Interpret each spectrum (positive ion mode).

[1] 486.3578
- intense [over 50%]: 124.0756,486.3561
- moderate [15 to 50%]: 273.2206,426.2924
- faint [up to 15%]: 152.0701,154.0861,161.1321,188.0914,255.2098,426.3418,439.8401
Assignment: [M+H]+ of C30H47NO4; a weak lead is CC(=O)OC1CCC2(C)C(CCC3C2CCC2(C)C3CC3OC4(CCC(C)CN4C=O)C(C)C32)C1 or something close to it. Class: Steroids and steroid derivatives. Observed at 744 s.
Chance of each structure for C30H47NO4 [M+H]+: CC(=O)OC1CCC2(C)C(CCC3C2CCC2(C)C3CC3OC4(CCC(C)CN4C=O)C(C)C32)C1 28%; something else 72%
Peak assignments: 124.0756 C7H10NO+; 152.0701 C8H10NO2+; 154.0861 C8H12NO2+; 161.1321 C12H17+; 188.0914 C8H14NO4+; 255.2098 C19H27+; 273.2206 C19H29O+; 486.3561 C30H48NO4+ (precursor)

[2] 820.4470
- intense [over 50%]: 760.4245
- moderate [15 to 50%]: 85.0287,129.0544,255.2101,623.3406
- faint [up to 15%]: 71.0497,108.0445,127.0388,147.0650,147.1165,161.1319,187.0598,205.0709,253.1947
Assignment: Best ion formula, uncertain: C43H66NO14+. Observed at 747 s.
Peak assignments: 71.0497 C4H7O+; 85.0287 C4H5O2+; 127.0388 C6H7O3+; 129.0544 C6H9O3+; 161.1319 C12H17+; 187.0598 C8H11O5+; 205.0709 C8H13O6+; 255.2101 C19H27+; 623.3406 C33H51O11+ (C10H15NO3 lost); 760.4245 C41H62NO12+ (C2H4O2 lost)

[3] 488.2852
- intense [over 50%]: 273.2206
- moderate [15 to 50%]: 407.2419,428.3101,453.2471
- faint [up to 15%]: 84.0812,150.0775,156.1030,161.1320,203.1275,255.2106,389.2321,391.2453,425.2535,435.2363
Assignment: Neutral losses: H2O + NH3 to 453.2471. Candidate ion formulas, none certain: C24H42NO9+ (69% of fragment height). Under C24H42NO9+: peaks explained: 453.2471 C24H37O8+, 435.2363 C24H35O7+, 407.2419 C23H35O6+, 389.2321 C23H33O5+, 273.2206 C19H29O+, 255.2106 C19H27+, 203.1275 C10H19O4+, 161.1320 C12H17+. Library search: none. Observed at 749 s.

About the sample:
Organism: Solanum pseudoquina
Acquired on: Q Exactive Plus
Preparation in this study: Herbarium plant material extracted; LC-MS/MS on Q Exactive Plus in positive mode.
Method: positive mode, Q Exactive Plus
Material: herbarium plant specimen
Project: RFA Herbarium Solanum samples 2018
